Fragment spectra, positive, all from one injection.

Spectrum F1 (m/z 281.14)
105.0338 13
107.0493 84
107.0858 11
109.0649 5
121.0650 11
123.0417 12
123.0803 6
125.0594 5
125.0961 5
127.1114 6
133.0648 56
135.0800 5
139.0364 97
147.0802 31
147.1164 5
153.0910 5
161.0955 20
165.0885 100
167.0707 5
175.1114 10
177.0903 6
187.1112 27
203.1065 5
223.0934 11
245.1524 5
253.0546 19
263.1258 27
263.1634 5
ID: Fragments with one fitting formula: 167.0707 C9H11O3+, 127.1114 C8H15O+, 125.0961 C8H13O+, 123.0803 C8H11O+, 121.0650 C8H9O+, 109.0649 C7H9O+, 107.0858 C8H11+, 107.0493 C7H7O+. tR 2.3 min.

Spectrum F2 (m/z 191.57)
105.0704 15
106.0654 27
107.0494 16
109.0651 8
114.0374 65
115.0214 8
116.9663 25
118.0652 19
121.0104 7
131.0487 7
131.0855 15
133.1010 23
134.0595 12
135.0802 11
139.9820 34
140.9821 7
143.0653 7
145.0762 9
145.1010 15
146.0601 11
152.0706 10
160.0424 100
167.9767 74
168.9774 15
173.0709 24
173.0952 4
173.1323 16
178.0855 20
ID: Likely inorganic or metal-containing ion. This scan alone may not settle the call. Estimated probability 0.78. tR 2.3 min.

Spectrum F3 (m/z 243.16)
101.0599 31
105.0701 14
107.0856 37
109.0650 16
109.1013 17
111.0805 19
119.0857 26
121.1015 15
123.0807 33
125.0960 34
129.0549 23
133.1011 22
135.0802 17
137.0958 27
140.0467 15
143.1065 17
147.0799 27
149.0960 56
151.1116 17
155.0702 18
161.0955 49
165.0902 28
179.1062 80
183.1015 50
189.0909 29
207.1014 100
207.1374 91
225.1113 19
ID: Fragments with one fitting formula: 155.0702 C8H11O3+, 151.1116 C10H15O+, 143.1065 C8H15O2+, 137.0958 C9H13O+, 129.0549 C6H9O3+, 125.0960 C8H13O+, 123.0807 C8H11O+, 111.0805 C7H11O+, 109.1013 C8H13+, 109.0650 C7H9O+, 107.0856 C8H11+, 101.0599 C5H9O2+. tR 2.3 min.

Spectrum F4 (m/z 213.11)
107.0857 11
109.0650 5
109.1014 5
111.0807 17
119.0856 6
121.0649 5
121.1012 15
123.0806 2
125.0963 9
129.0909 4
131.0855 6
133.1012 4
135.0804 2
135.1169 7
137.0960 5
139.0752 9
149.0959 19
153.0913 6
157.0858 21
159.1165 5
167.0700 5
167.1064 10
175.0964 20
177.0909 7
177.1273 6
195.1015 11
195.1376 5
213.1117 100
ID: Fragments with one fitting formula: 157.0858 C8H13O3+, 149.0959 C10H13O+, 129.0909 C7H13O2+. tR 2.2 min.

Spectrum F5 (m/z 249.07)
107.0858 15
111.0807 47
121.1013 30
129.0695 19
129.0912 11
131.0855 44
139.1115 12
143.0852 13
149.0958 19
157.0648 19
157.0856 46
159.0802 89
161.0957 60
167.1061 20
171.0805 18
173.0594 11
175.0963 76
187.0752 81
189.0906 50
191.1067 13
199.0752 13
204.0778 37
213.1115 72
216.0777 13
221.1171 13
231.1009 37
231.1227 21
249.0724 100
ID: Fragments with one fitting formula: 149.0958 C10H13O+, 143.0852 C11H11+, 131.0855 C10H11+, 129.0695 C10H9+, 107.0858 C8H11+. tR 2.2 min.

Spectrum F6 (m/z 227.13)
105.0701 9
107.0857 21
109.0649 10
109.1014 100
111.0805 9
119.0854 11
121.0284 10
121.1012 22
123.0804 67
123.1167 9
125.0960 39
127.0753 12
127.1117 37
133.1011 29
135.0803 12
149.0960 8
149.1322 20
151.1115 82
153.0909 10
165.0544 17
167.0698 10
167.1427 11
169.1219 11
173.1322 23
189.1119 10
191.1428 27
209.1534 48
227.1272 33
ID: Fragments with one fitting formula: 173.1322 C13H17+, 149.1322 C11H17+, 133.1011 C10H13+, 123.1167 C9H15+, 119.0854 C9H11+, 109.1014 C8H13+, 107.0857 C8H11+, 105.0701 C8H9+. tR 2.3 min.

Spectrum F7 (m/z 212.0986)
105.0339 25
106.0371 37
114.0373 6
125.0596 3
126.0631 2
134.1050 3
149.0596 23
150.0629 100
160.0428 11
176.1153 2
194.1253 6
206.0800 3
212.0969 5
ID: Ion formula probably C11H15O4+. What was isolated is the M+1 isotope of that ion. tR 2.3 min.

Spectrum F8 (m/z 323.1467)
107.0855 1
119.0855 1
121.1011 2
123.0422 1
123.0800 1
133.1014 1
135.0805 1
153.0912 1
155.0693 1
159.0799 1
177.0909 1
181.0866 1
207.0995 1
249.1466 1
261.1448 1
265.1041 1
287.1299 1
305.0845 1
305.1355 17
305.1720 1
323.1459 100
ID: Not annotated. tR 2.3 min.

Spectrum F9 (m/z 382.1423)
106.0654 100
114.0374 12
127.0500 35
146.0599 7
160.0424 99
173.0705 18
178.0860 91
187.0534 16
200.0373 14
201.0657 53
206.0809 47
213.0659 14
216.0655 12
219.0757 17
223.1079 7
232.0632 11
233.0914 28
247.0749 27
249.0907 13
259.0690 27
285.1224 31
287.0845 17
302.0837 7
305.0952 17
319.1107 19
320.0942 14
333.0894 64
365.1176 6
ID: Fragments with one fitting formula: 127.0500 C5H7N2O2+, 106.0654 C7H8N+. tR 2.2 min.

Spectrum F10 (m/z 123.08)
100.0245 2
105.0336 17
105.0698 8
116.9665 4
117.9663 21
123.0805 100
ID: Fragments with one fitting formula: 105.0698 C8H9+. tR 2.3 min.

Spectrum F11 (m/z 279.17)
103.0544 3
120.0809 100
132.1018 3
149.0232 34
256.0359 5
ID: Fragments with one fitting formula: 120.0809 C8H10N+. Often a marker: 120.0809 (phenylalanine immonium); isomers are possible. tR 2.2 min.

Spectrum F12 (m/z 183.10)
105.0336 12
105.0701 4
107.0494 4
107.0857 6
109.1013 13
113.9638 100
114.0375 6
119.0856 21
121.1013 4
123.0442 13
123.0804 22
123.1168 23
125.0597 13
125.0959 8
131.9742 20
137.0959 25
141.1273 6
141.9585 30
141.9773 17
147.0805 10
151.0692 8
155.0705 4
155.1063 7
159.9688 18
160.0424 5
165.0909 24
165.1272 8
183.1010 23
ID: Fragments with one fitting formula: 155.1063 C9H15O2+, 137.0959 C9H13O+, 125.0959 C8H13O+, 125.0597 C7H9O2+, 123.1168 C9H15+, 123.0804 C8H11O+, 123.0442 C7H7O2+, 119.0856 C9H11+, 109.1013 C8H13+, 107.0857 C8H11+. tR 2.3 min.

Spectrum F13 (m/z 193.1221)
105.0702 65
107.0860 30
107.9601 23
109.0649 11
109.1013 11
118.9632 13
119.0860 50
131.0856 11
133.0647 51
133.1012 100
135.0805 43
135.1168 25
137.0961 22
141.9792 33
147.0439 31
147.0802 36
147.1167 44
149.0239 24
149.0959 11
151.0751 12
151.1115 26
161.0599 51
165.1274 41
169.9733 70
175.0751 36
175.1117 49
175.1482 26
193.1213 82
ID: Fragments with one fitting formula: 165.1274 C11H17O+, 151.1115 C10H15O+, 149.0959 C10H13O+, 147.1167 C11H15+, 137.0961 C9H13O+, 135.1168 C10H15+, 135.0805 C9H11O+, 133.1012 C10H13+, 131.0856 C10H11+, 119.0860 C9H11+, 109.1013 C8H13+, 109.0649 C7H9O+, 107.0860 C8H11+, 105.0702 C8H9+. tR 2.2 min.

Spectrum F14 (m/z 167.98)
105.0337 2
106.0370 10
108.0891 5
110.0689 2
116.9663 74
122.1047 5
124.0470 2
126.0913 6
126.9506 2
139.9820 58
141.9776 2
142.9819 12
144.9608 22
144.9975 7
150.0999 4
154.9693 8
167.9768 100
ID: Likely inorganic or metal-containing ion. Estimated probability 0.80. tR 2.3 min.

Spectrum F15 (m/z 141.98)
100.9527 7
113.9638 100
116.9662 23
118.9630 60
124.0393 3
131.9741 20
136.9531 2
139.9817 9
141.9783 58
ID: Likely inorganic or metal-containing ion. Estimated probability 0.80. tR 2.3 min.

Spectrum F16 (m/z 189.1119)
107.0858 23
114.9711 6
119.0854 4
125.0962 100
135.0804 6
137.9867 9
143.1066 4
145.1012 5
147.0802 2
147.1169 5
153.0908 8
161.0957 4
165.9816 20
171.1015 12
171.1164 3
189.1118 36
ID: Fragments with one fitting formula: 171.1015 C9H15O3+, 125.0962 C8H13O+. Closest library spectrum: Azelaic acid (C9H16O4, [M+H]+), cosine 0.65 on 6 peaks; too weak to name it. tR 2.2 min.

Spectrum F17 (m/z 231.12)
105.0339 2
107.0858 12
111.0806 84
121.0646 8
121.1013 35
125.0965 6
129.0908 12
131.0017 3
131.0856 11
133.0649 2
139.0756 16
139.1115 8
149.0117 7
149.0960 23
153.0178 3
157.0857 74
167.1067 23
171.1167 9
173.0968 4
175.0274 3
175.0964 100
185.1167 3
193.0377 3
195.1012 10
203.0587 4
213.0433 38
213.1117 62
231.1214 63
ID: Fragments with one fitting formula: 171.1167 C13H15+, 157.0857 C8H13O3+, 131.0856 C10H11+, 107.0858 C8H11+. tR 2.2 min.

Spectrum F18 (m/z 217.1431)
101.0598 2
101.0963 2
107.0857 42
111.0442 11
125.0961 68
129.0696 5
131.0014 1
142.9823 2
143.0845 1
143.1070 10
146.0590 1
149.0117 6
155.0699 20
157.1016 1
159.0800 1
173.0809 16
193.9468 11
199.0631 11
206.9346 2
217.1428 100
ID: Fragments with one fitting formula: 173.0809 C8H13O4+, 143.1070 C8H15O2+, 125.0961 C8H13O+. tR 2.2 min.

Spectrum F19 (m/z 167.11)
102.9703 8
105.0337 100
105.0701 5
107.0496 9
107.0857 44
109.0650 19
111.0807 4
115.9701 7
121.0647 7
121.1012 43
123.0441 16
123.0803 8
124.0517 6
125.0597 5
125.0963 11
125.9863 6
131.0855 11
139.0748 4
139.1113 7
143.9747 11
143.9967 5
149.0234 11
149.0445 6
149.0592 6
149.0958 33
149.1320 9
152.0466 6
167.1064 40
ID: Unknown. tR 2.2 min.

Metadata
Organisms in the study include: Homo sapiens, Felis catus
Instrument: qExactive
Preparation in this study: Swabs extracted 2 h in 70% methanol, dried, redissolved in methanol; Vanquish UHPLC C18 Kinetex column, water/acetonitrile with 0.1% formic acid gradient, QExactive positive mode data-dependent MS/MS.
Run details: extract: 70% methanol swab extract; method: C18 reversed phase, positive mode, QExactive, data-dependent MS/MS
Study: Fermentation Festival Samples GNPS
Repository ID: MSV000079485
